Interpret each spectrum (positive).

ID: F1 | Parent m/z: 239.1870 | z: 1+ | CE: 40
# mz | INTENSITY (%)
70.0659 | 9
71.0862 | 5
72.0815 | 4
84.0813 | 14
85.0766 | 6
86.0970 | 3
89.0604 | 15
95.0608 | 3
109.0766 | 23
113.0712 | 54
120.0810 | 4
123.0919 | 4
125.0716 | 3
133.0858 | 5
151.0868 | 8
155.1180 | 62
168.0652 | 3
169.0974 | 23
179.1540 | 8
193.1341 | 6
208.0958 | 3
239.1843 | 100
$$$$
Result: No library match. Ranked ion formulas (unconfirmed): C12H23N4O+, score 0.40. Small ions: 123.0919 C7H11N2+, 120.0810 C8H10N+, 113.0712 C5H9N2O+, 109.0766 C6H9N2+, 86.0970 C5H12N+, 85.0766 C4H9N2+, 84.0813 C5H10N+, 72.0815 C4H10N+, 70.0659 C4H8N+. The spectrum may be mixed. RT 2.0 min.

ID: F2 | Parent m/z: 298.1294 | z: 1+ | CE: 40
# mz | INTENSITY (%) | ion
70.0659 | 41 | C4H8N+
84.0814 | 30 | C5H10N+
87.0321 | 21 | 
91.0546 | 25 | C7H7+
98.0970 | 22 | C6H12N+
103.0546 | 12 | C8H7+ loss of C6H13NO6
116.0709 | 15 | C5H10NO2+ loss of C9H10O4
120.0812 | 44 | C8H10N+ loss of C6H10O6
130.0650 | 15 | C9H8N+ loss of C5H12O6
131.0578 | 14 | 
132.0812 | 27 | C9H10N+ loss of C5H10O6
144.0811 | 14 | C10H10N+ loss of C4H10O6
156.0811 | 12 | C11H10N+ loss of C3H10O6
166.0865 | 11 | C9H12NO2+ loss of C5H8O4
183.1127 | 13 | 
199.1084 | 14 | 
216.1025 | 13 | C13H14NO2+ loss of CH6O4
234.1130 | 60 | C13H16NO3+ loss of CH2O2 + H2O
252.1222 | 11 | 
262.1075 | 35 | C14H16NO4+ loss of 2 H2O
280.1183 | 100 | C14H18NO5+ loss of H2O
298.1330 | 12 | C14H20NO6+ precursor
$$$$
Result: C14H20NO6+; most likely C14H19NO6 as [M+H]+. No structure assigned. Likely class: Carboxylic acids and derivatives. This scan alone may not settle the call. RT 2.0 min.
Structure candidates for C14H19NO6 [M+H]+, most likely first: O=C(O)C(Cc1ccccc1)NCC1(O)OCC(O)C1O, p=22%; O=C(O)C(Cc1ccccc1)NCC(=O)C(O)C(O)CO, p=17%; not listed, p=61%

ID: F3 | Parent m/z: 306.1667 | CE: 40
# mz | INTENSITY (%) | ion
56.0503 | 8 | C3H6N+
60.0452 | 98 | C2H6NO+
69.0343 | 15 | C4H5O+
70.0659 | 39 | C4H8N+
72.0815 | 12 | C4H10N+
74.0608 | 11 | C3H8NO+
81.0343 | 12 | C5H5O+
84.0450 | 22 | C4H6NO+
84.0813 | 36 | C5H10N+
86.0971 | 100 | C5H12N+
99.0448 | 10 | C5H7O2+
102.0553 | 51 | C4H8NO2+
110.0719 | 10 | C5H8N3+ loss of C7H16O6
116.0708 | 12 | C5H10NO2+ loss of C7H14N2O4
129.0661 | 19 | C5H9N2O2+ loss of C7H15NO4
132.1020 | 52 | C6H14NO2+ loss of C6H10N2O4
147.0767 | 58 | C5H11N2O3+ loss of C7H13NO3
162.0552 | 8 | C9H8NO2+ loss of C3H16N2O4
173.1284 | 16 | C8H17N2O2+ loss of C4H7NO4
175.0716 | 70 | C6H11N2O4+ loss of C6H13NO2
219.1342 | 36 | C9H19N2O4+ loss of C3H5NO2
288.1558 | 14 | C12H22N3O5+ loss of H2O
$$$$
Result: [M+H]+ of C12H23N3O6; a weak lead is Ser-Ser-Ile, CCC(C)C(NC(=O)C(CO)NC(=O)C(N)CO)C(=O)O or something close to it. Likely class: Polypeptides. RT 2.1 min.
Structure candidates for C12H23N3O6 [M+H]+, most likely first: Ser-Ser-Leu, CC(C)CC(NC(=O)C(CO)NC(=O)C(N)CO)C(=O)O, p=30%; Ser-Ser-Ile, CCC(C)C(NC(=O)C(CO)NC(=O)C(N)CO)C(=O)O, p=17%; not listed, p=53%

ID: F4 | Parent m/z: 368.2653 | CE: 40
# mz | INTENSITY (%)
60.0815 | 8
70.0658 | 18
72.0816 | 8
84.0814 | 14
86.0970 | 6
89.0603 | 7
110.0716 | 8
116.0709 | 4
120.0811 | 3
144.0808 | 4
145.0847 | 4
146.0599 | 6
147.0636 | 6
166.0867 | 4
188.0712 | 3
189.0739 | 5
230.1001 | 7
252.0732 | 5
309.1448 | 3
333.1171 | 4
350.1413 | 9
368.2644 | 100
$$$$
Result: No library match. No confident formula. Small ions: 144.0808 C10H10N+, 120.0811 C8H10N+, 116.0709 C5H10NO2+, 110.0716 C5H8N3+, 89.0603 C4H9O2+, 86.0970 C5H12N+, 84.0814 C5H10N+, 72.0816 C4H10N+, 70.0658 C4H8N+, 60.0815 C3H10N+. RT 2.2 min.

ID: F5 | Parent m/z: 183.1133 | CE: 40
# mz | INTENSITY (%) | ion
70.0658 | 34 | C4H8N+ loss of C5H7NO2
80.0502 | 10 | C5H6N+ loss of C4H9NO2
84.0813 | 12 | C5H10N+ loss of C4H5NO2
95.0495 | 12 | C6H7O+ loss of C3H8N2O
105.0340 | 89 | C7H5O+ loss of C2H10N2O
109.0766 | 32 | C6H9N2+ loss of C3H6O2
113.9641 | 28 | 
116.0712 | 12 | C5H10NO2+ loss of C4H5N
120.0810 | 10 | C8H10N+ loss of CH5NO2
121.0766 | 10 | C7H9N2+ loss of C2H6O2
123.0920 | 16 | C7H11N2+ loss of C2H4O2
124.0762 | 9 | C7H10NO+ loss of C2H5NO
135.0919 | 15 | C8H11N2+ loss of CH4O2
136.0999 | 11 | C8H12N2+•
137.0709 | 16 | C7H9N2O+ loss of C2H6O
138.0553 | 11 | C7H8NO2+ loss of C2H7N
139.0868 | 17 | C7H11N2O+ loss of C2H4O
147.0919 | 25 | C9H11N2+ loss of 2 H2O
165.0658 | 9 | 
165.1025 | 100 | C9H13N2O+ loss of H2O
165.1387 | 11 | 
183.1136 | 54 | C9H15N2O2+ precursor
$$$$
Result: Ion formula probably C9H15N2O2+. This ion alone may not settle the call. The spectrum may be mixed. RT 2.2 min.

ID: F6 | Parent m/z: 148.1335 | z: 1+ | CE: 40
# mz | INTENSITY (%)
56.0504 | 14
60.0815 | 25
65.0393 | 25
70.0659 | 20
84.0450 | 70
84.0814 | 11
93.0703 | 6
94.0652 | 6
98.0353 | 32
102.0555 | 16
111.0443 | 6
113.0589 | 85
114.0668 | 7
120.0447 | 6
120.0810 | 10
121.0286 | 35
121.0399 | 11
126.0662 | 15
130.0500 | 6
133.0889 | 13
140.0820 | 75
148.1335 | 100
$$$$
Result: Ion formula probably C7H18NO2+. Much of the strong signal is not assigned to this ion. RT 2.2 min.

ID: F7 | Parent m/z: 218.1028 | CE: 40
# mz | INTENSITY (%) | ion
56.0503 | 19 | C3H6N+ loss of C6H10O5
69.0706 | 6 | C5H9+ loss of C4H7NO5
70.0659 | 7 | C4H8N+ loss of C5H8O5
71.0499 | 4 | C4H7O+ loss of C5H9NO4
84.0451 | 27 | C4H6NO+ loss of C5H10O4
84.0813 | 5 | C5H10N+ loss of C4H6O5
86.0971 | 7 | C5H12N+ loss of C4H4O5
102.0553 | 16 | C4H8NO2+ loss of C5H8O3
109.1015 | 4 | C8H13+ loss of CH3NO5
112.1126 | 40 | C7H14N+ loss of C2H2O5
130.0503 | 32 | C5H8NO3+ loss of C4H8O2
148.0607 | 19 | C5H10NO4+ loss of C4H6O
154.1225 | 25 | 
158.1176 | 17 | 
172.1331 | 100 | 
173.1381 | 5 | 
$$$$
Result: The ion is C9H16NO5+. Likely class: Carboxylic acids and derivatives. The spectrum may be mixed. RT 2.2 min.

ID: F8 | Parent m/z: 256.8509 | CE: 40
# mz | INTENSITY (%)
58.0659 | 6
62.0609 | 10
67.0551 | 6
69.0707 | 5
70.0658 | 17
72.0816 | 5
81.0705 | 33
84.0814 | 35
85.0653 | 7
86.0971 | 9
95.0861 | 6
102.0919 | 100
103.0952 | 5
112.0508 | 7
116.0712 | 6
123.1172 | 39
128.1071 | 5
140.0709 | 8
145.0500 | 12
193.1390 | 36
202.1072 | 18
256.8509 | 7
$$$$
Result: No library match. No confident formula. The spectrum may be mixed. RT 2.2 min.

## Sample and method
Source: Mus musculus
Acquired on: ABI Sciex 5600 TripleTOF
Study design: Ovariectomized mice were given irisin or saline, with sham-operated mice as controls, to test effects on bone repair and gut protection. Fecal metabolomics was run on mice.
Treatment: ovariectomy plus saline injection
Material: Feces
Sample: sample source: feces; chromatography: Reversed phase; ACQUITY UPLC BEH C18 (100 x 2.1mm,1.7um)
Data set: Irisin promotes bone tissue repair and intestinal protection in osteoporotic mice
